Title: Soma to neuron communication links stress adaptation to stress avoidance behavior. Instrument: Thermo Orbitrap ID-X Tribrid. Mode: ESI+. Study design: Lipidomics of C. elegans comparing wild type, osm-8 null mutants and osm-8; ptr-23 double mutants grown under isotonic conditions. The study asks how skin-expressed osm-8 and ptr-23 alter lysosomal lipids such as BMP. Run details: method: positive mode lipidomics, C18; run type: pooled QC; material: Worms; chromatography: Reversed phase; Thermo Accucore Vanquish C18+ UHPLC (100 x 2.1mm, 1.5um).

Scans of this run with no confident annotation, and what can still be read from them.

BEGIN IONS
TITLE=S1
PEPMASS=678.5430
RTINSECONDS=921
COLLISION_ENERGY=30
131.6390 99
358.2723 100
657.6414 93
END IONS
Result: Tentative composition C37H77NO7P+. A better scan would help confirm this. Much of the strong signal is not assigned to this ion.

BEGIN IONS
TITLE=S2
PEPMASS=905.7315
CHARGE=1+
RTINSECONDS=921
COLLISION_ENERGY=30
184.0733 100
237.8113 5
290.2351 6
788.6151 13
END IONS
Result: Probably PS O-44:1, C50H98NO9P, as [M+NH4]+. Confidence 0.72.
Peak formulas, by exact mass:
  184.0733 C5H15NO4P+
  788.6151 C44H87NO8P+ loss of C6H15NO

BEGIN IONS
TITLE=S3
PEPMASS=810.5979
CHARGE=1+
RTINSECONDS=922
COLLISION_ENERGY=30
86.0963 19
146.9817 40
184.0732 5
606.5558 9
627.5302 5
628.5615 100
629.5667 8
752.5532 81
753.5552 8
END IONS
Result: The ion is C44H86NNaO8P+. A better scan would help confirm this. Confidence 0.92.
Peak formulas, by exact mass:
  86.0963 C5H12N+
  146.9817 C2H5NaO4P+
  627.5302 C39H72NaO4+ loss of C5H14NO4P
  628.5615 C39H75NNaO3+ loss of C5H11O5P
  752.5532 C41H80NNaO7P+ loss of C3H6O

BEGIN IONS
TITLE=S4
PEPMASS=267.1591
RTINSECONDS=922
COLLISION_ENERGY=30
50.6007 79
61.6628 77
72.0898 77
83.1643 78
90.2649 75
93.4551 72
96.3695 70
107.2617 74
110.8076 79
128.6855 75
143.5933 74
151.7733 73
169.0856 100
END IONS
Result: The ion is C15H23O4+. A better scan would help confirm this. Much of the strong signal is not assigned to this ion.

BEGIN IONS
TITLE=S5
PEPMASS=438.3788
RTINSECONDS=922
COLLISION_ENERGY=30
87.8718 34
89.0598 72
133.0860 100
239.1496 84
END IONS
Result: Tentative composition C23H52NO6+. Class: Organooxygen compounds. Confidence 0.85. The spectrum may be mixed.
Candidates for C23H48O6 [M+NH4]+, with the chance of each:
  2-[2-[2-[2-(2-tridecoxyethoxy)ethoxy]ethoxy]ethoxy]ethanol, CCCCCCCCCCCCCOCCOCCOCCOCCOCCO (9%)
  CCCCCCCCCC(CCC)OCCOCCOCCOCCOCCO (3%)
  none of these (88%)

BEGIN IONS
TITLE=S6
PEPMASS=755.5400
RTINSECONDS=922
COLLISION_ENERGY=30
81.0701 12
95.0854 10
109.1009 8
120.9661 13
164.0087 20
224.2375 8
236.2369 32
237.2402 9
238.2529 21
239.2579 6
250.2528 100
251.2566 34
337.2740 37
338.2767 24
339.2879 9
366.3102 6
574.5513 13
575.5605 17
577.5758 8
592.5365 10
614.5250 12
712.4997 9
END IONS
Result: Low-mass fragments fit 109.1009 C8H13+, 95.0854 C7H11+, 81.0701 C6H9+. The spectrum may be mixed.

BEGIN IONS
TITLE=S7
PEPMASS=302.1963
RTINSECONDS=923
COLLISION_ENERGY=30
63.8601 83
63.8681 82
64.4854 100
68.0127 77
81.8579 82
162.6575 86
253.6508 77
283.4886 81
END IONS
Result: Tentative composition C15H28NO5+. A better scan would help confirm this. Much of the strong signal is not assigned to this ion.

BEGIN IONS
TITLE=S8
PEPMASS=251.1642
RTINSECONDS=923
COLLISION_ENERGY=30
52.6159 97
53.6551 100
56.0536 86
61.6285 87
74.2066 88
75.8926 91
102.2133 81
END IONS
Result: Tentative composition C15H23O3+. A better scan would help confirm this. Much of the strong signal is not assigned to this ion.

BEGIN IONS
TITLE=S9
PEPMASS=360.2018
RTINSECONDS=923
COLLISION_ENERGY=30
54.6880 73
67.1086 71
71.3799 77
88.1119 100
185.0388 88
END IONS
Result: Tentative composition C17H30NO7+. This ion alone may not settle the call. Much of the strong signal is not assigned to this ion. The spectrum may be mixed.

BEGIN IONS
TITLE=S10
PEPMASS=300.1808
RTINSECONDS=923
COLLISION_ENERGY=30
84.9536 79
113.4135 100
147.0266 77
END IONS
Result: Tentative composition C15H26NO5+. A better scan would help confirm this. Much of the strong signal is not assigned to this ion.

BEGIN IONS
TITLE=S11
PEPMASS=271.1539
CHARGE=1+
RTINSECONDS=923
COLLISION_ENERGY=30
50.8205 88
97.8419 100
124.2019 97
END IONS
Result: Tentative composition C14H23O5+. This ion alone may not settle the call. Much of the strong signal is not assigned to this ion. The spectrum may be mixed.

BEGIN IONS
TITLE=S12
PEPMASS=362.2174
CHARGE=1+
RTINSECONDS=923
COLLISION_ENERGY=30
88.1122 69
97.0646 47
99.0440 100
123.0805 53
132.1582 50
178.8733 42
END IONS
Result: Tentative composition C17H32NO7+. A better scan would help confirm this. Confidence 0.81.
Peak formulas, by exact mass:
  97.0646 C6H9O+
  99.0440 C5H7O2+
  123.0805 C8H11O+

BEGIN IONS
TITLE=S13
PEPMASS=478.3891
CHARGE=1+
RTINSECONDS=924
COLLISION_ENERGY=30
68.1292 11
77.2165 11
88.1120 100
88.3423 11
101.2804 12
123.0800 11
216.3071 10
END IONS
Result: The ion is C29H52NO4+. A better scan would help confirm this. Confidence 0.95. The spectrum may be mixed.
Peak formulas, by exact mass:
  88.1120 C5H14N+
  123.0800 C8H11O+

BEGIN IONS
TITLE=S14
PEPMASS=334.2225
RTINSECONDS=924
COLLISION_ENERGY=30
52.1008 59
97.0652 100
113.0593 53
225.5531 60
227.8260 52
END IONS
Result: Tentative composition C16H32NO6+. Much of the strong signal is not assigned to this ion. The spectrum may be mixed.

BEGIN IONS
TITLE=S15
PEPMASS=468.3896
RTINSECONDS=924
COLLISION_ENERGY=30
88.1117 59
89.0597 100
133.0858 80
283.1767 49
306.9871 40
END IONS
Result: Tentative composition C24H54NO7+. Confidence 0.72.

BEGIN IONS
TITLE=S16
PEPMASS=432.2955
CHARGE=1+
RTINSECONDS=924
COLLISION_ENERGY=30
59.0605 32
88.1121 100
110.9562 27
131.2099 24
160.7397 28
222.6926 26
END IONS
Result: Tentative composition C22H42NO7+. A better scan would help confirm this. Much of the strong signal is not assigned to this ion. The spectrum may be mixed.

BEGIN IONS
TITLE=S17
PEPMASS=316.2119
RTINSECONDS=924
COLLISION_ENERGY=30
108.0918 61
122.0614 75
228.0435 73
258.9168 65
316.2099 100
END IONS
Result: Tentative composition C16H30NO5+. A better scan would help confirm this. Much of the strong signal is not assigned to this ion. The spectrum may be mixed.

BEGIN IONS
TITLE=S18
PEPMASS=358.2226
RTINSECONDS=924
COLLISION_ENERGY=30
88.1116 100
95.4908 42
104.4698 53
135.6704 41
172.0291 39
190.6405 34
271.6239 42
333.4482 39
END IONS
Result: Tentative composition C18H32NO6+. This ion alone may not settle the call. Much of the strong signal is not assigned to this ion. The spectrum may be mixed.

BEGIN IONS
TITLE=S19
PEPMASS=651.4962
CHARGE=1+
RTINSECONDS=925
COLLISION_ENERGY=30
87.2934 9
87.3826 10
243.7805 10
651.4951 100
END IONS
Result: The ion is C40H68NaO5+. This ion alone may not settle the call.

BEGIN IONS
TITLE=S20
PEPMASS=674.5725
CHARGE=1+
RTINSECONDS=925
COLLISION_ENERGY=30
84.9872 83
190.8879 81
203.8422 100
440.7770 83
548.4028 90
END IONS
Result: Likely inorganic or metal-containing ion. Confidence 0.65.

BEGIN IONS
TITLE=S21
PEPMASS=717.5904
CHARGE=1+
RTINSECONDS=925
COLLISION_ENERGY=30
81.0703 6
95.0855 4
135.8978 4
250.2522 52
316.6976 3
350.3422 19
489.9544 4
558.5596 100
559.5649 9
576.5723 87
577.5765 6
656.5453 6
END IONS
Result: Probably PE-Cer 38:1;O2, C40H81N2O6P, as [M+H]+. Confidence 0.76.
Peak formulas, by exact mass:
  81.0703 C6H9+
  250.2522 C17H32N+
  350.3422 C23H44NO+
  558.5596 C38H72NO+ loss of C2H10NO5P

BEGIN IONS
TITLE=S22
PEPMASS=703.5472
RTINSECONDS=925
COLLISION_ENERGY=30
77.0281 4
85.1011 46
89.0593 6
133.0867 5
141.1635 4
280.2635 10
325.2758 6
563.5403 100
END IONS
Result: Tentatively the lipid PE 34:0 (C39H78NO8P, [M+H-H2O]+). What was isolated is the M+1 isotope of that ion. Confidence 0.66.
